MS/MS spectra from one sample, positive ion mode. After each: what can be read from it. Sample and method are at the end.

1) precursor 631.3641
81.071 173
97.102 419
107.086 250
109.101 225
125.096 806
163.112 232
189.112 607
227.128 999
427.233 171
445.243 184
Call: Low-mass fragments fit 125.096 C8H13O+, 109.101 C8H13+, 107.086 C8H11+, 97.102 C7H13+. Retention 4.7 min.

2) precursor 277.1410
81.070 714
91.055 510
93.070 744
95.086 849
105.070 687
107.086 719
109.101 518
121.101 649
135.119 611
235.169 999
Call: Low-mass fragments fit 121.101 C9H13+, 109.101 C8H13+, 107.086 C8H11+, 105.070 C8H9+, 95.086 C7H11+, 93.070 C7H9+, 91.055 C7H7+, 81.070 C6H9+. Often a marker: 91.055 (benzyl or tropylium); isomers are possible. Retention 4.7 min.

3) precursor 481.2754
81.071 41 C6H9+
95.086 66 C7H11+
107.086 58 C8H11+
109.103 63
125.096 82 C8H13O+
227.131 63
335.219 122 C18H32NaO4+
371.206 42
399.237 78
481.278 999 precursor
Call: Best ion formula, uncertain: C24H42NaO8+. Another ion of the same compound would help confirm this. Retention 4.7 min.

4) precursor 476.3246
81.070 92 C6H9+
95.086 131 C7H11+
107.086 131 C8H11+
121.101 105 C9H13+
125.096 119 C8H13O+
165.127 89 C11H17O+
277.216 419
278.219 108
295.226 999 C18H31O3+
296.230 237
Call: Likely formula C24H42O8 ([M+NH4]+, ion C24H46NO8+). Retention 4.7 min.

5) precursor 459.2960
81.070 130 C6H9+
93.070 120 C7H9+
95.086 165 C7H11+
113.096 167 C7H13O+
121.101 145 C9H13+
165.127 118 C11H17O+
277.216 506 C18H29O2+
278.219 121
295.226 999 C18H31O3+
296.230 237
Call: Best ion formula, uncertain: C24H43O8+. Another ion of the same compound would help confirm this. Retention 4.7 min.

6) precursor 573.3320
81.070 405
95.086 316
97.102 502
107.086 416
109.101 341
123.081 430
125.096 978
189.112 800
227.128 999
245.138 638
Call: Low-mass fragments fit 125.096 C8H13O+, 123.081 C8H11O+, 109.101 C8H13+, 107.086 C8H11+, 97.102 C7H13+, 95.086 C7H11+, 81.070 C6H9+. Candidate ion formulas, none certain: C35H45N2O5+ (score 0.19, explains 96%); C33H50O6P+ (score 0.09, explains 100%). Retention 4.7 min.

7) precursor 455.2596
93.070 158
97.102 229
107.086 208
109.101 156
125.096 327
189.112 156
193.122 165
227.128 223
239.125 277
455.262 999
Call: Low-mass fragments fit 125.096 C8H13O+, 109.101 C8H13+, 107.086 C8H11+, 97.102 C7H13+, 93.070 C7H9+. Retention 4.7 min.

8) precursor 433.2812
79.055 167 C6H7+
83.086 173 C6H11+
97.102 507 C7H13+
107.086 326 C8H11+
125.096 800 C8H13O+
153.091 172 C9H13O2+
189.112 330 C9H17O4+
217.143 999 C11H21O4+
273.169 398 C14H25O5+
415.270 266 C22H39O7+
Call: Best ion formula, uncertain: C22H41O8+. Retention 4.7 min.

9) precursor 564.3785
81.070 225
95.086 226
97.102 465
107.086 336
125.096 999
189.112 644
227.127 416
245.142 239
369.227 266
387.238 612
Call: Low-mass fragments fit 125.096 C8H13O+, 107.086 C8H11+, 97.102 C7H13+, 95.086 C7H11+, 81.070 C6H9+. Retention 4.7 min.

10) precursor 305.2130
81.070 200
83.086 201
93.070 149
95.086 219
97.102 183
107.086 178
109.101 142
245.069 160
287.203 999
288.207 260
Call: Losses from the precursor: H2O to 287.203. Low-mass fragments fit 109.101 C8H13+, 107.086 C8H11+, 97.102 C7H13+, 95.086 C7H11+, 93.070 C7H9+, 83.086 C6H11+, 81.070 C6H9+. Candidate ion formulas, none certain: C16H33O3S+ (score 0.13, explains 81%). Retention 4.8 min.

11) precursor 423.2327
81.070 195 C6H9+
93.070 151 C7H9+
95.086 161 C7H11+
107.086 136 C8H11+
109.101 356 C8H13+
133.101 134 C10H13+
175.015 190
195.100 166 C9H16NaO3+
251.125 184 C12H20NaO4+
423.237 999 precursor
Call: Likely formula C21H36O7 ([M+Na]+, ion C21H36NaO7+). Retention 4.8 min.

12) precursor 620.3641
81.071 293 C6H9+
95.087 341
97.102 427 C7H13+
107.087 330
109.103 368
123.081 313 C8H11O+
125.096 806 C8H13O+
189.112 627 C9H17O4+
227.127 999 C12H19O4+
245.142 506 C15H19NO2+•
Call: Best ion formula, uncertain: C30H54NO12+. Retention 4.8 min.

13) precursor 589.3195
83.086 232 C6H11+
97.102 338 C7H13+
125.096 588 C8H13O+
189.112 577 C9H17O4+
213.112 254 C11H17O4+
227.127 999 C12H19O4+
245.138 469 C12H21O5+
383.206 193 C20H31O7+
399.237 194 C21H35O7+
401.216 236 C20H33O8+
Call: Best ion formula, uncertain: C29H49O12+. Retention 4.8 min.

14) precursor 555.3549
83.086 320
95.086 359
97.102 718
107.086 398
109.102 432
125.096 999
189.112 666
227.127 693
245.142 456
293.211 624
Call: Low-mass fragments fit 125.096 C8H13O+, 109.102 C8H13+, 107.086 C8H11+, 97.102 C7H13+, 95.086 C7H11+, 83.086 C6H11+. Candidate ion formulas, none certain: C30H51O9+ (score 0.50, explains 86%); C31H47N4O5+ (score 0.13, explains 92%). Retention 4.8 min.

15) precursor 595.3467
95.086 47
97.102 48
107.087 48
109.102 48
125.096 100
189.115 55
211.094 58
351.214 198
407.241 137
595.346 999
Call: Low-mass fragments fit 125.096 C8H13O+, 109.102 C8H13+, 97.102 C7H13+, 95.086 C7H11+. Retention 4.8 min.

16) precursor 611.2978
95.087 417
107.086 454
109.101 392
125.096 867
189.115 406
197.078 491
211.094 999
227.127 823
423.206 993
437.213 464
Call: Low-mass fragments fit 125.096 C8H13O+, 109.101 C8H13+, 107.086 C8H11+. Retention 4.8 min.

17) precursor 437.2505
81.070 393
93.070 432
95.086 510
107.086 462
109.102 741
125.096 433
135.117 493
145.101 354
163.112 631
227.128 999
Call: Low-mass fragments fit 145.101 C11H13+, 135.117 C10H15+, 125.096 C8H13O+, 109.102 C8H13+, 107.086 C8H11+, 95.086 C7H11+, 93.070 C7H9+, 81.070 C6H9+. Candidate ion formulas, none certain: C22H38NaO7+ (score 0.21, explains 92%). Retention 4.8 min.

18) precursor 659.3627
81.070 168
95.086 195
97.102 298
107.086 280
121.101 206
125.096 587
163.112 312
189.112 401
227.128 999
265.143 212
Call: Candidate ion formulas, none certain: C33H55O13+ (score 0.66, explains 96%). If right, neutral C33H54O13, [M+H]+. If C33H55O13+: main product ions: 265.143 C15H21O4+, 227.128 C12H19O4+, 189.112 C9H17O4+, 163.112 C11H15O+, 125.096 C8H13O+, 121.101 C9H13+, 107.086 C8H11+, 97.102 C7H13+, 95.086 C7H11+, 81.070 C6H9+. Retention 4.8 min.

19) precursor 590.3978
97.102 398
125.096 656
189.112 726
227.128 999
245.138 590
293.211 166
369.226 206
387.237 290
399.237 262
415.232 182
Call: Low-mass fragments fit 125.096 C8H13O+, 97.102 C7H13+. Retention 4.8 min.

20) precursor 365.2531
83.050 377 C5H7O+
85.029 258 C4H5O2+
95.086 300 C7H11+
109.101 253 C8H13+
111.044 459 C6H7O2+
129.055 907 C6H9O3+
147.065 263 C6H11O4+
183.174 219 C12H23O+
251.047 999
329.232 228 C18H33O5+
Call: Best ion formula, uncertain: C18H37O7+. Likely class: Fatty Acyls. Retention 4.8 min.
Structure candidates for C18H36O7 [M+H]+, most likely first: [(2R,3R,4R,5S)-2,3,4,5,6-pentahydroxyhexyl] dodecanoate, CCCCCCCCCCCC(=O)OCC(O)C(O)C(O)C(O)CO 39%; CCCCCCCCCCCC(=O)OC(C(O)CO)C(O)C(O)CO 4%; CCCCCCCCCCCC(=O)OC(CO)C(O)C(O)C(O)CO 3%; other 54%

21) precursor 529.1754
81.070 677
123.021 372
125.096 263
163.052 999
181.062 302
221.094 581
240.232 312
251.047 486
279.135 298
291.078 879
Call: Low-mass fragments fit 125.096 C8H13O+, 81.070 C6H9+. Retention 4.8 min.

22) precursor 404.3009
81.070 557 C6H9+
93.070 555 C7H9+
95.086 815 C7H11+
107.086 368 C8H11+
113.096 339 C7H13O+
121.101 625 C9H13+
139.112 342 C9H15O+
165.127 363 C11H17O+
277.216 999 C18H29O2+
295.226 344 C18H31O3+
Call: A weak lead: MG 18:2;O2, C21H38O6, [M+NH4]+. Retention 4.8 min.

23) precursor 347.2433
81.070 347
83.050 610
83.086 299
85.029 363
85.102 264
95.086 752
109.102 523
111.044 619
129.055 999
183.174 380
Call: Candidate ion formulas, none certain: C18H35O6+ (score 0.90, explains 89%). If right, neutral C18H34O6, [M+H]+. If C18H35O6+: fragment formulas: 183.174 C12H23O+, 129.055 C6H9O3+, 111.044 C6H7O2+, 109.102 C8H13+, 95.086 C7H11+, 85.102 C6H13+, 85.029 C4H5O2+, 83.086 C6H11+, 83.050 C5H7O+, 81.070 C6H9+. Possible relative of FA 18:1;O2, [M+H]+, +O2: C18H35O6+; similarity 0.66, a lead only. Retention 4.8 min.

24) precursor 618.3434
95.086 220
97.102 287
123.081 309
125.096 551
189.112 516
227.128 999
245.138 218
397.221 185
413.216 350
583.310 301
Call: Low-mass fragments fit 125.096 C8H13O+, 123.081 C8H11O+, 97.102 C7H13+, 95.086 C7H11+. Retention 4.8 min.

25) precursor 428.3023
81.070 170 C6H9+
93.070 131 C7H9+
95.086 180 C7H11+
107.086 133 C8H11+
109.102 133 C8H13+
121.101 143 C9H13+
125.096 117 C8H13O+
277.221 273
295.232 285
428.301 999 precursor
Call: Best ion formula, uncertain: C23H42NO6+. Another ion of the same compound would help confirm this. Retention 4.8 min.

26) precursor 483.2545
95.086 41 C7H11+
97.102 47 C7H13+
107.086 46 C8H11+
125.096 90 C8H13O+
189.112 48 C9H17O4+
211.094 79 C9H16NaO4+
239.125 222 C11H20NaO4+
267.120 86 C12H20NaO5+
295.151 125 C14H24NaO5+
483.256 999 precursor
Call: Best ion formula, uncertain: C23H40NaO9+. Retention 4.9 min.

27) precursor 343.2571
84.045 253 C4H6NO+
101.060 277 C5H9O2+
111.044 344 C6H7O2+
129.056 287
129.067 406
130.050 999 C5H8NO3+
147.066 173
147.078 366
181.159 175 C12H21O+
240.232 455 C15H30NO+
Call: Likely formula C18H34N2O4 ([M+H]+, ion C18H35N2O4+). Retention 4.9 min.

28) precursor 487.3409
81.070 999 C6H9+
93.070 750 C7H9+
95.087 824
107.086 935 C8H11+
109.101 873 C8H13+
121.101 582 C9H13+
125.096 770 C8H13O+
149.098 490
295.226 619 C18H31O3+
469.334 783
Call: Best ion formula, uncertain: C30H47O5+. A better scan would help confirm this. Retention 4.9 min.

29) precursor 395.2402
81.071 87 C6H9+
93.070 86 C7H9+
95.087 103
107.087 121
109.101 108 C8H13+
119.086 458 C9H11+
123.081 83 C8H11O+
125.096 153 C8H13O+
189.115 77
395.240 999 precursor
Call: Likely formula C20H36O6 ([M+Na]+, ion C20H36NaO6+). Another ion of the same compound would help confirm this. Retention 4.9 min.

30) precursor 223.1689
81.070 427 C6H9+
93.070 309 C7H9+
95.086 828 C7H11+
107.086 664 C8H11+
109.101 373 C8H13+
145.101 390 C11H13+
149.023 584
187.148 999 C14H19+
205.159 619 C14H21O+
223.169 656 precursor
Call: Likely formula C14H22O2 ([M+H]+, ion C14H23O2+). Retention 4.9 min.

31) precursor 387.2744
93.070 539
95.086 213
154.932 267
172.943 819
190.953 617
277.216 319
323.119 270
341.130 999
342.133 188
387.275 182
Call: Best ion formula, uncertain: C21H39O6+. Some main peaks are unassigned, so the spectrum may be mixed. Retention 4.9 min.

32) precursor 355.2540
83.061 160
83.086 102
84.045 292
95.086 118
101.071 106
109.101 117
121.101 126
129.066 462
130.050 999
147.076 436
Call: Low-mass fragments fit 147.076 C5H11N2O3+, 130.050 C5H8NO3+, 129.066 C5H9N2O2+, 121.101 C9H13+, 109.101 C8H13+, 101.071 C4H9N2O+, 95.086 C7H11+, 84.045 C4H6NO+, 83.086 C6H11+, 83.061 C4H7N2+. Often a marker: 84.045 (glutamate or glutamine fragment); isomers are possible. Retention 4.9 min.

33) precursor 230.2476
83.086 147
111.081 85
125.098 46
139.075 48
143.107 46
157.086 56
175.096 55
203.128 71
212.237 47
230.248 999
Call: Likely formula C14H31NO ([M+H]+, ion C14H32NO+). Retention 4.9 min.

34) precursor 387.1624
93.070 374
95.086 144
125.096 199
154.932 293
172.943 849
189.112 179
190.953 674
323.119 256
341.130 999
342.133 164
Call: Low-mass fragments fit 125.096 C8H13O+, 95.086 C7H11+, 93.070 C7H9+. Retention 4.9 min.

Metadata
Source: Homo sapiens
Instrument: Q Exactive
Preparation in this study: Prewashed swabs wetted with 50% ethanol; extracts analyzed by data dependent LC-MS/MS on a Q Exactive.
Material: skin and surface swab
Extract: 50% ethanol swab
Dataset: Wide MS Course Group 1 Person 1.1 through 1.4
